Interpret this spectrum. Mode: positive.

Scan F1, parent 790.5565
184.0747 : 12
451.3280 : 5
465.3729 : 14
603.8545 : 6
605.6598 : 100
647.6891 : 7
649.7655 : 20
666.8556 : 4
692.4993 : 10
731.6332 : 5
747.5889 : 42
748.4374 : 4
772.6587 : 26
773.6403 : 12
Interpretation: Best ion formula, uncertain: C42H81NO10P+. Some main peaks are unassigned, so the spectrum may be mixed. RT 32.6 min.

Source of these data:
Organism or sample type: Mus musculus
Instrument: LTQ Orbitrap Velos
Sample: extract: MPLEx chloroform/methanol, lipid phase; time: 4 days; strain: C57BL/6J; method: LC-MS/MS lipidomics, positive mode, C18 150 mm; treatment: wild-type West Nile virus; material: brain cortex
Study: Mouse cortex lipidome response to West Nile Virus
Keywords: omics, lipidomics, WNV
